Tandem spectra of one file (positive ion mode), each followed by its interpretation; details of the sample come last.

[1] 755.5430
371.2535 100 C22H36NaO3+
389.2636 84 C22H38NaO4+
390.2673 33
372.2559 25
373.2614 8
391.2671 4
What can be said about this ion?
Best ion formula, uncertain: C44H76NaO8+. RT 6.9 min.

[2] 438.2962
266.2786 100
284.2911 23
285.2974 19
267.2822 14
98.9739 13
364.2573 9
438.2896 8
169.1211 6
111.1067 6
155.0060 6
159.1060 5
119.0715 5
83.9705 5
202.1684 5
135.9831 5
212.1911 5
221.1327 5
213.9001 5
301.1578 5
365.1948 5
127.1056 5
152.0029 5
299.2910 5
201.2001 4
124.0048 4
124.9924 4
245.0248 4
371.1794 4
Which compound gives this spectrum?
Best ion formula, uncertain: C21H45NO6P+. RT 6.4 min.

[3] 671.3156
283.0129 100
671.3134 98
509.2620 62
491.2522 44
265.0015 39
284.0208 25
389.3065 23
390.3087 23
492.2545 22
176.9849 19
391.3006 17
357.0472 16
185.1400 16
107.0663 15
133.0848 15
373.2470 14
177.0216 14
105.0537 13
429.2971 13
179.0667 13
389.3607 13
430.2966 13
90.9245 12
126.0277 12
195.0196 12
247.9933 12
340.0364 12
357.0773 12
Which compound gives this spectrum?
Neutral losses: C6H10O5 to 509.2620, C6H12O6 to 491.2522. Fragments with one fitting formula: 105.0537 C4H9O3+. Formula: undetermined. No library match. RT 6.7 min.

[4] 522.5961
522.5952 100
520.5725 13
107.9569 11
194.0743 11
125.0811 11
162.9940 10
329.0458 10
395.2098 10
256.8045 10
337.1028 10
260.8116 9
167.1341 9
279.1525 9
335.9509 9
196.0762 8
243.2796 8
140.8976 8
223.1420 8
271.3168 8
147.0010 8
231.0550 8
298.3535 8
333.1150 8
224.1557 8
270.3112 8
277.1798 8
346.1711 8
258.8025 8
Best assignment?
Best ion formula, uncertain: C36H76N+. RT 10.6 min.

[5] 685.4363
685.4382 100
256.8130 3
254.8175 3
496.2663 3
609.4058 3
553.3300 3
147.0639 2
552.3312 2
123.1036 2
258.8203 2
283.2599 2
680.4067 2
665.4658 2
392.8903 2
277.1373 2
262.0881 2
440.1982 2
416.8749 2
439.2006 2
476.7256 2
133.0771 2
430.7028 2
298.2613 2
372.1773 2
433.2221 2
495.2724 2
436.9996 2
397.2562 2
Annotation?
The ion is C42H63NaO4P+. Another ion of the same compound would help confirm this. RT 11.1 min.

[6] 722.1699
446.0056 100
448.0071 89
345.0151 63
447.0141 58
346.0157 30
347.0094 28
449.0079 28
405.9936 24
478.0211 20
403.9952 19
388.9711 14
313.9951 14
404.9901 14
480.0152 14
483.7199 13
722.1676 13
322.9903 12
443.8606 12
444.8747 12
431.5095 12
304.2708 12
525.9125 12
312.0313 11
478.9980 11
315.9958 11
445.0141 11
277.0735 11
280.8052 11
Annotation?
Ranked ion formulas (unconfirmed): C28H37NO19P+, score 0.09. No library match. RT 4.2 min.

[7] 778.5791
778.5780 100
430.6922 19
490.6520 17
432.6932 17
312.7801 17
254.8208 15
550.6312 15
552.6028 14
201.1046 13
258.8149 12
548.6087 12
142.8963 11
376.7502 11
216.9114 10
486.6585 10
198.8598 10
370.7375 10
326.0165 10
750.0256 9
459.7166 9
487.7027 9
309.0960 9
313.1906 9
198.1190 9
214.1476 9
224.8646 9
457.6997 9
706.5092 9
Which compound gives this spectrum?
Best ion formula, uncertain: C43H81NNaO9+. Another ion of the same compound would help confirm this. Much of the strong signal is not assigned to this ion. RT 10.3 min.

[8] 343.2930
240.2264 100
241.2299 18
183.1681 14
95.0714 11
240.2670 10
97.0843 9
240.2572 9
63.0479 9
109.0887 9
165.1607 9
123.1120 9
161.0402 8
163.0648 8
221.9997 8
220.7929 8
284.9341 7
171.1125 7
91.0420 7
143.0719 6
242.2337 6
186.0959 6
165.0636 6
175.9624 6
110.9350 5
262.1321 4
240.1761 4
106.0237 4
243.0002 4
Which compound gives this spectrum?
The ion is C19H39N2O3+. This scan alone may not settle the call. Much of the strong signal is not assigned to this ion. RT 5.1 min.

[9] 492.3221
363.1688 100 C22H23N2O3+
307.1073 77 C18H15N2O3+
251.0419 47
377.2393 39
364.1743 35
419.2352 19 C26H31N2O3+
378.2439 18
420.2496 12
252.0456 10
377.2867 9 C27H37O+
143.0603 9 C9H7N2+
308.1104 9
365.1901 8
307.3824 8
282.3433 8
163.0676 8
182.9879 8
253.0464 8
166.9182 8
257.3111 8
173.9826 7
157.8500 7
223.1597 7
269.0625 7
305.0240 7
194.9864 7
245.1466 7
124.9921 7
Identity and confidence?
Best ion formula, uncertain: C30H42N3O3+. RT 8.3 min.

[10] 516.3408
457.2666 100 C22H43NaO6P+
458.2746 31
104.0941 31
146.9727 20
516.3357 18
353.3048 13
131.0752 12
205.0194 12
158.9789 11
149.0568 11
271.1726 11
445.8526 11
188.0184 10
354.3027 10
193.1144 10
195.0031 9 C3H9NaO6P+
264.0833 9
489.2755 8
337.1067 8
399.2524 8
144.1275 8
448.8629 8
474.2754 8
443.2708 7
455.2660 7
473.2596 7
505.1880 7
139.0416 7
Best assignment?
Tentatively the lipid LPC O-17:1 (C25H52NO6P, [M+Na]+). This scan alone may not settle the call. RT 6.9 min.

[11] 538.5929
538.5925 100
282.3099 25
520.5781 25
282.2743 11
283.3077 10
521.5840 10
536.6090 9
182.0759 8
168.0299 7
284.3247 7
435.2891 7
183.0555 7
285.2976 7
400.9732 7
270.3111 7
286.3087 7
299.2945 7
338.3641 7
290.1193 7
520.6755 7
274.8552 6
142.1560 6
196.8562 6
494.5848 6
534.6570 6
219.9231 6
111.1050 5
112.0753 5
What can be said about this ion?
Best ion formula, uncertain: C36H76NO+. RT 11.6 min.

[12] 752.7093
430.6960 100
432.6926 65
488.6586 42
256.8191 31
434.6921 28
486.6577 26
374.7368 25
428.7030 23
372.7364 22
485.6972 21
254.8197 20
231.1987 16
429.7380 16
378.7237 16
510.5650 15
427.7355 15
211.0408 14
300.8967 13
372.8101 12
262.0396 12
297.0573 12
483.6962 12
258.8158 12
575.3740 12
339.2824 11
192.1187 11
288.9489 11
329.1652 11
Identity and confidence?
Best ion formula, uncertain: C47H94NO5+. RT 11.4 min.

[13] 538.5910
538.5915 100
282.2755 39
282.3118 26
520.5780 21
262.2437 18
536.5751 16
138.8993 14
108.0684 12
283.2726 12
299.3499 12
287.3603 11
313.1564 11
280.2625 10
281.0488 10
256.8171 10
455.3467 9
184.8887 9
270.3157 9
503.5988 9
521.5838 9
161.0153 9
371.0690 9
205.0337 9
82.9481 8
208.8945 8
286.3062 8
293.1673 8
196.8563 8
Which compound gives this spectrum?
Best ion formula, uncertain: C36H76NO+. RT 10.5 min.

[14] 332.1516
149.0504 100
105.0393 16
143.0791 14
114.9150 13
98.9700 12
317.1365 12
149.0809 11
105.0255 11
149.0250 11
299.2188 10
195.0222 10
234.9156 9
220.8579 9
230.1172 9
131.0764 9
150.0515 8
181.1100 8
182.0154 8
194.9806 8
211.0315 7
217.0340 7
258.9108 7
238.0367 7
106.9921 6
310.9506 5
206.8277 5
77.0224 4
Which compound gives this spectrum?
Best ion formula, uncertain: C18H22NO5+. This scan alone may not settle the call. Much of the strong signal is not assigned to this ion. RT 5.1 min.

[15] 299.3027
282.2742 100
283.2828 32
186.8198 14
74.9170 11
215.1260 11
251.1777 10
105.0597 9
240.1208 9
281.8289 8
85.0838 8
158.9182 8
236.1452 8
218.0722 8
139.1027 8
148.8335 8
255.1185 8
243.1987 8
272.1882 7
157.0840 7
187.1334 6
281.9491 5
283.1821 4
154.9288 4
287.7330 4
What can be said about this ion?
Best ion formula, uncertain: C18H39N2O+. This scan alone may not settle the call. RT 5.8 min.

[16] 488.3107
445.2679 100 C21H43NaO6P+
176.9840 39
446.2765 24
120.9530 20
194.9962 17
365.3069 15
447.2793 14
488.3129 11 C23H48NNaO6P+ (precursor)
429.2633 10
155.0030 9
396.2653 8
206.0624 8
109.0502 8
97.0159 8
372.1686 8
195.9980 8
151.1025 7
101.0617 7
197.9790 7
382.9682 7
453.2661 7
308.9406 7
190.0601 7 C5H14NNaO3P+
294.3135 6 C20H40N+
145.9843 6
172.0435 6
255.1154 6
146.0611 6 C9H8NO+
Best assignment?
Tentatively the lipid LPE O-18:1 (C23H48NO6P, [M+Na]+). RT 7.0 min.

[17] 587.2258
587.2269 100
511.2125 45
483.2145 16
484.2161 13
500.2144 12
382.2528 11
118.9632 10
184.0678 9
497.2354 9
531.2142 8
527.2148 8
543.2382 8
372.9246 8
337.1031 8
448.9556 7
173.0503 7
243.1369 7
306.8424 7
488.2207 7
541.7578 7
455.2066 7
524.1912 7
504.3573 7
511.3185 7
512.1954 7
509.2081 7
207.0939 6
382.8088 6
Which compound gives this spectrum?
Neutral losses: CO2 to 543.2382, C2H5NO2 to 512.1954. Formula: undetermined. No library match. RT 7.2 min.

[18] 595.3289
595.3275 100 C36H43N4O4+ (precursor)
577.3163 68 C36H41N4O3+
551.2992 46 C34H39N4O3+
578.3218 20
552.3089 18
579.3327 14
278.0574 12
489.2888 11
147.0067 10
327.0690 10
265.1731 10
474.2915 10 C33H36N3+
117.0791 10
563.2927 10
568.3188 10 C35H42N3O4+
275.8080 9
580.2493 9
532.4888 9
307.3162 9
146.9843 9
259.0295 9
337.0974 9 C22H13N2O2+
580.3334 9
319.2397 8
360.2397 8
169.1162 8
239.0441 8 C13H7N2O3+
398.2346 8 C24H32NO4+
What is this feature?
Best ion formula, uncertain: C36H43N4O4+. RT 7.5 min.

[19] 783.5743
403.2801 100 C23H40NaO4+
404.2850 28
385.2684 12 C23H38NaO3+
405.2874 10
386.2752 3
Best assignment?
Best ion formula, uncertain: C46H80NaO8+. RT 7.9 min.

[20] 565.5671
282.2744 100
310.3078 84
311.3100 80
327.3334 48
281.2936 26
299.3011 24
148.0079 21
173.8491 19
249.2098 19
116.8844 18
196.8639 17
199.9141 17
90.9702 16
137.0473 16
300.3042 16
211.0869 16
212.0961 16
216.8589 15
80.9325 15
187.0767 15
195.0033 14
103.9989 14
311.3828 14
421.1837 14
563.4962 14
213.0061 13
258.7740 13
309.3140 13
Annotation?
Best ion formula, uncertain: C36H73N2O2+. Much of the strong signal is not assigned to this ion. RT 10.5 min.

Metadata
Source: Porites
MS platform: maXis
Study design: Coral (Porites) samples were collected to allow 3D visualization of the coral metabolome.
Sample: material: coral tissue
Project: 3D Coral Metabolomics
